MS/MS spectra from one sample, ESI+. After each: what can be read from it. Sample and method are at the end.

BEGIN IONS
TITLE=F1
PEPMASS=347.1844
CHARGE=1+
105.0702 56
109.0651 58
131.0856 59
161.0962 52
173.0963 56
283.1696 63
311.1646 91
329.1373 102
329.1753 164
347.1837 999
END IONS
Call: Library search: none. No formula scored well. Losses from the precursor: H2O to 329.1753, 2 H2O to 311.1646, CH2O2 + H2O to 283.1696. By mass alone: 131.0856 C10H11+, 109.0651 C7H9O+, 105.0702 C8H9+. RT 6.0 min.

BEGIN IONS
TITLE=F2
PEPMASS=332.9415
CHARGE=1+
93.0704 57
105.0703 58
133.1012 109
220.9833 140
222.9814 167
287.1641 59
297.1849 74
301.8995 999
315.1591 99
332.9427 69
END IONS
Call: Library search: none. No formula scored well. Losses from the precursor: CH5N to 301.8995. By mass alone: 105.0703 C8H9+, 93.0704 C7H9+. RT 6.2 min.

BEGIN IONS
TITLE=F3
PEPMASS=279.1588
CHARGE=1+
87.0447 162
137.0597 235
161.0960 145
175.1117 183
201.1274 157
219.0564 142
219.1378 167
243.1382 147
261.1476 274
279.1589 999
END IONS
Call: The ion is C16H23O4+. RT 5.8 min.
Assigned peaks: 279.1589 precursor; 243.1382 C16H19O2+ (2 H2O lost); 219.1378 C14H19O2+ (C2H4O2 lost); 201.1274 C14H17O+ (C2H6O3 lost); 175.1117 C12H15O+; 161.0960 C11H13O+; 137.0597 C8H9O2+; 87.0447 C4H7O2+

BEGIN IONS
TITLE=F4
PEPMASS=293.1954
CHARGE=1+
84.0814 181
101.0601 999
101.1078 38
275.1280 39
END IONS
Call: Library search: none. No formula scored well. By mass alone: 101.0601 C5H9O2+, 84.0814 C5H10N+. Commonly read as 84.0814 (lysine or pipecolate immonium), though other structures fit. RT 6.2 min.

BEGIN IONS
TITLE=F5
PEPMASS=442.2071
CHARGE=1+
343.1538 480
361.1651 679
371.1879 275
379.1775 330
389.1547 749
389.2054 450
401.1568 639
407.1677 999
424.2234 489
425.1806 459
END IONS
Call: The ion is C21H32NO9+. RT 5.8 min.
Assigned peaks: 425.1806 C21H29O9+ (NH3 lost); 389.2054 C18H31NO8+•; 361.1651 C20H25O6+ (CH7NO3 lost); 343.1538 C20H23O5+ (CH9NO4 lost)

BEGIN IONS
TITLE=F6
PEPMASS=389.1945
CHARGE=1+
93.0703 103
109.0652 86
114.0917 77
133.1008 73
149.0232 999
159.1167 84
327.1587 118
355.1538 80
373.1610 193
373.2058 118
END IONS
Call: C22H29O6+; most likely C22H28O6 as [M+H]+. No structure assigned. RT 6.0 min.
Assigned peaks: 355.1538 C21H23O5+ (CH6O lost); 159.1167 C12H15+; 149.0232 C8H5O3+; 133.1008 C10H13+; 109.0652 C7H9O+; 93.0703 C7H9+

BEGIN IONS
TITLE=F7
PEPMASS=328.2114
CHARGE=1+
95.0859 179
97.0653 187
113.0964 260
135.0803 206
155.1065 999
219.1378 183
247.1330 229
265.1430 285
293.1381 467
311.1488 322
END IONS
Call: C17H30NO5+; most likely C17H26O5 as [M+NH4]+. No structure assigned. RT 6.5 min.
Assigned peaks: 247.1330 C15H19O3+ (C2H11NO2 lost); 219.1378 C14H19O2+; 155.1065 C9H15O2+; 135.0803 C9H11O+; 113.0964 C7H13O+; 97.0653 C6H9O+; 95.0859 C7H11+

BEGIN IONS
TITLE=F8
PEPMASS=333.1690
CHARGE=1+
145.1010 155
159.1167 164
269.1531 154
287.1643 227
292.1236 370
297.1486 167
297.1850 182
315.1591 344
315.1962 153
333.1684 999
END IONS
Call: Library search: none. No formula scored well. Losses from the precursor: H2O to 315.1591, 2 H2O to 297.1486, CH2O2 to 287.1643, CH2O2 + H2O to 269.1531. By mass alone: 159.1167 C12H15+, 145.1010 C11H13+. RT 6.5 min.

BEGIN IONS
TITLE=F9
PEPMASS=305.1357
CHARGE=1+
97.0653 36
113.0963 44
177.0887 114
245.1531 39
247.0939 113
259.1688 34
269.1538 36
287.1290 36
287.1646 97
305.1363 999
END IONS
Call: C15H22NaO5+; most likely C15H22O5 as [M+Na]+. No structure assigned. RT 6.5 min.
Assigned peaks: 305.1363 precursor; 247.0939 C12H16NaO4+ (C3H6O lost); 177.0887 C9H14NaO2+; 113.0963 C7H13O+; 97.0653 C6H9O+

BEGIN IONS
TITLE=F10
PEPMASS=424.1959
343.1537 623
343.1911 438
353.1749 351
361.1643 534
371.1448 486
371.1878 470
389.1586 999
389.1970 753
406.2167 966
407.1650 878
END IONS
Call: C21H30NO8+; most likely C21H26O8 as [M+NH4]+. No structure assigned. RT 6.3 min.

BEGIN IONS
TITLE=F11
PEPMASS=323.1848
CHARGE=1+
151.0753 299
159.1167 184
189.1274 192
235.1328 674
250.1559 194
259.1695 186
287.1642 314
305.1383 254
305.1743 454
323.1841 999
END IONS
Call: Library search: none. No formula scored well. Losses from the precursor: H2O to 305.1743, 2 H2O to 287.1642, CH2O2 + H2O to 259.1695. By mass alone: 159.1167 C12H15+. RT 6.3 min.

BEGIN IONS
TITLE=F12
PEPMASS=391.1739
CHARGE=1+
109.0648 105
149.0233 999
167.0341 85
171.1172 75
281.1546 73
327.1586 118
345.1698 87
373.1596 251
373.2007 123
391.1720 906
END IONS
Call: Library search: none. Candidate ion formulas, none certain: C21H27O7+ (score 0.79, explains 70%). The first would be C21H26O7 as [M+H]+. Assuming C21H27O7+: peaks explained: 345.1698 C20H25O5+, 281.1546 C19H21O2+, 171.1172 C13H15+, 167.0341 C8H7O4+, 149.0233 C8H5O3+, 109.0648 C7H9O+. Losses from the precursor: CH2O2 + H2O to 327.1586. RT 5.8 min.

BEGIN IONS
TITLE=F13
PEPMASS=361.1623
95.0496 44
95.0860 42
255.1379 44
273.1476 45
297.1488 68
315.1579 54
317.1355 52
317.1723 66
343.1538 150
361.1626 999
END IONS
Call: Tentative composition C18H26NaO6+. RT 5.9 min.
Assigned peaks: 361.1626 precursor; 317.1723 C17H26NaO4+ (CO2 lost); 315.1579 C17H24NaO4+ (CH2O2 lost); 273.1476 C15H22NaO3+ (C3H4O3 lost); 255.1379 C17H19O2+; 95.0860 C7H11+; 95.0496 C6H7O+

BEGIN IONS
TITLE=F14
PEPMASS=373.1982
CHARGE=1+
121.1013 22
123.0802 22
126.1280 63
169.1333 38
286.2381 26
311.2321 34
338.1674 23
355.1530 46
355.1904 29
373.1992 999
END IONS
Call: The ion is C20H30NaO5+. Likely class: Prenol lipids. RT 6.0 min.
Assigned peaks: 373.1992 precursor; 123.0802 C8H11O+; 121.1013 C9H13+

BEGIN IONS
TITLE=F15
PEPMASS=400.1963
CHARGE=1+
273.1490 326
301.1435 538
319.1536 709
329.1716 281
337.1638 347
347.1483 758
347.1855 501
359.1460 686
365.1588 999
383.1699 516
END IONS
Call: C19H30NO8+; most likely C19H26O8 as [M+NH4]+. No structure assigned. RT 6.0 min.

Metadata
Source given for the study: environmental samples
MS platform: Q Exactive
Study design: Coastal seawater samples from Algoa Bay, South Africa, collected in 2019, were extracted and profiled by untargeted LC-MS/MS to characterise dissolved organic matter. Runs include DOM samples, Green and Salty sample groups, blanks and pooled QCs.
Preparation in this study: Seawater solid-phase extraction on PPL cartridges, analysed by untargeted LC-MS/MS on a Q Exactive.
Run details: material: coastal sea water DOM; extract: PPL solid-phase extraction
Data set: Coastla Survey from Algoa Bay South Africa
